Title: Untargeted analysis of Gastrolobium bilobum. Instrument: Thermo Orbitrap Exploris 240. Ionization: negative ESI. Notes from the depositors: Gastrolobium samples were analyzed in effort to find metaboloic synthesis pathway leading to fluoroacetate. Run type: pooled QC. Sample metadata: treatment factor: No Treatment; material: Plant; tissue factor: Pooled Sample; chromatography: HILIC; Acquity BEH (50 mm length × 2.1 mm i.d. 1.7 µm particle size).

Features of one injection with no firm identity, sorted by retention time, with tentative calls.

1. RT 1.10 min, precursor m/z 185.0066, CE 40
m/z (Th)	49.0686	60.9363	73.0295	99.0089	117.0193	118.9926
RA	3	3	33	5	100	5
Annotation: Tentatively Succinic acid, O=C(O)CCC(=O)O (C4H6O4, [M-H+HCOONa]-). This ion alone may not settle the call. Confidence 0.51.

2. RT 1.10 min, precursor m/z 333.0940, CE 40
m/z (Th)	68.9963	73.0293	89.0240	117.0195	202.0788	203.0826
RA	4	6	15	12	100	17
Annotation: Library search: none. Formula candidates: C18H15F2O4-, score 0.46. Small ions: 117.0195 C4H5O4-, 89.0240 C3H5O3-, 73.0293 C3H5O2-.

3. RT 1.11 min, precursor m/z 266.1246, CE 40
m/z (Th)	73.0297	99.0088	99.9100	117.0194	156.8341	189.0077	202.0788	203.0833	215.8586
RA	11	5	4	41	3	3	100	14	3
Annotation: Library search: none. Formula: undetermined. Small ions: 117.0194 C4H5O4-, 73.0297 C3H5O2-.

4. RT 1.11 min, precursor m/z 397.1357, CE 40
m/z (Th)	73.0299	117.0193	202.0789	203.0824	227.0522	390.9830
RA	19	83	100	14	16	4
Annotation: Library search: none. Formula candidates: C16H21N4O8-, score 0.14. Neutral losses: C12H20O10 to 73.0299. Small ions: 117.0193 C4H5O4-, 73.0299 C3H5O2-.

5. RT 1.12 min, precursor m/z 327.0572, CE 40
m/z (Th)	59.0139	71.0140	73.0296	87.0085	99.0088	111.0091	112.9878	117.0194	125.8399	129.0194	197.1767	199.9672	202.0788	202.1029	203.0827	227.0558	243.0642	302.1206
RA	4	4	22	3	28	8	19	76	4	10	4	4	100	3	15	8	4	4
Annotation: Tentative composition C10H15O12-. This ion alone may not settle the call. Confidence 0.65.

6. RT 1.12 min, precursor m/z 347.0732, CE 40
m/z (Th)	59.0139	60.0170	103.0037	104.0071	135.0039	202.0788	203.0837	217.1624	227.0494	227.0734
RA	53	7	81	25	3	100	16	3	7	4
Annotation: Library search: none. Formula: undetermined. Small ions: 103.0037 C3H3O4-, 59.0139 C2H3O2-.

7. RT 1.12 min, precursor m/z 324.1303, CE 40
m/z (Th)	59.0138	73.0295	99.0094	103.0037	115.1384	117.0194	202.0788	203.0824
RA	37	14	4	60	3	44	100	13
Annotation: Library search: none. Formula: undetermined. Small ions: 117.0194 C4H5O4-, 103.0037 C3H3O4-, 73.0295 C3H5O2-, 59.0138 C2H3O2-.

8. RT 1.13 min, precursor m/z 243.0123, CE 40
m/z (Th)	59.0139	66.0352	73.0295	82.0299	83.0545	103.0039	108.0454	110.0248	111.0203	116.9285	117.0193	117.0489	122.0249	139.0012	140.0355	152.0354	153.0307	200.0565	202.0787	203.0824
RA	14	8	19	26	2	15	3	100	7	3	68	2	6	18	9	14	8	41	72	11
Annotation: The ion is C7H6F3O6-. This ion alone may not settle the call. Much of the strong signal is not assigned to this ion. The spectrum may be mixed.

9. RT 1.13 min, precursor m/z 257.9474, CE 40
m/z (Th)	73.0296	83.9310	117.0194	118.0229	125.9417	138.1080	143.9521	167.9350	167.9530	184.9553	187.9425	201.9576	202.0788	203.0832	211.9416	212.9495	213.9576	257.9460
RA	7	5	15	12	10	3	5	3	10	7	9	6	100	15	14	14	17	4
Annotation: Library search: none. Formula: undetermined. Neutral losses: CO2 to 213.9576, CH2O2 to 211.9416.

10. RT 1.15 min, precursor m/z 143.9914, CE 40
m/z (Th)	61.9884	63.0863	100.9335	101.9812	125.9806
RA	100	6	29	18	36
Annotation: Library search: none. Formula: undetermined. Neutral losses: H2O to 125.9806, C2H2O to 101.9812.

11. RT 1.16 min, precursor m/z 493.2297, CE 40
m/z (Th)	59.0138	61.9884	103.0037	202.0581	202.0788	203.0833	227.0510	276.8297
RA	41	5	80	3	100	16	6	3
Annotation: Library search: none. Formula: undetermined. Small ions: 103.0037 C3H3O4-, 59.0138 C2H3O2-.

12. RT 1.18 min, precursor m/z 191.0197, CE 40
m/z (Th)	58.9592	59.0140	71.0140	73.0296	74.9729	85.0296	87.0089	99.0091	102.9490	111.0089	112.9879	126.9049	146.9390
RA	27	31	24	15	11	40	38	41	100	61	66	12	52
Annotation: Assigned ions: 112.9879 C4HO4-, 111.0089 C5H3O3-, 99.0091 C4H3O3-, 87.0089 C3H3O3-, 85.0296 C4H5O2-, 59.0140 C2H3O2-. Ion C6H7O7-, likely [M-H]- of C6H8O7; structure open. Confidence 0.95.
Possible structures for C6H8O7 [M-H]- (probability): 5-[(1S)-1,2-dihydroxyethyl]-3,3-dihydroxyoxolane-2,4-dione, O=C1OC(C(O)CO)C(=O)C1(O)O, p=0.06; 5-[(1S)-1,2-dihydroxyethyl]-3,4,5-trihydroxyfuran-2-one, O=C1OC(O)(C(O)CO)C(O)=C1O, p=0.04; none of these, p=0.90

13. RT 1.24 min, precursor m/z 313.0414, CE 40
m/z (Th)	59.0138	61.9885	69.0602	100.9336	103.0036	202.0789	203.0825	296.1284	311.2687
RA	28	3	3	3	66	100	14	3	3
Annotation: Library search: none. Formula: undetermined. Small ions: 103.0036 C3H3O4-, 59.0138 C2H3O2-.

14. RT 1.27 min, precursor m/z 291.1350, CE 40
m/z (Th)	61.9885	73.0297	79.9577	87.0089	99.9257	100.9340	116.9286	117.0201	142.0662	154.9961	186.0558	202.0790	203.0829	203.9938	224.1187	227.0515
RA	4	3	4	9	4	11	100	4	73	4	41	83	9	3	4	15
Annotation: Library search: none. Formula: undetermined. Small ions: 142.0662 C10H8N-, 87.0089 C3H3O3-.

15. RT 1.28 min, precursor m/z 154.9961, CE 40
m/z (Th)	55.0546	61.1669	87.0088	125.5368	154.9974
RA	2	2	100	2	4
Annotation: Tentative composition C4H4NaO5-. This ion alone may not settle the call. Confidence 0.86.

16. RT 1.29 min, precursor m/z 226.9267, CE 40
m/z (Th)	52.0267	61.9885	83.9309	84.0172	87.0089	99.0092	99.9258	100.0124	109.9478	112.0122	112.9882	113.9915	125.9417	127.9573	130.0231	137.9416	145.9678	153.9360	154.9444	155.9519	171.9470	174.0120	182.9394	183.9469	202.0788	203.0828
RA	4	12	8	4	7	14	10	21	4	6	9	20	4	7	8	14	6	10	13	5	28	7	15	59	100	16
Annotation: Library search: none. Formula: undetermined. The spectrum may be mixed.
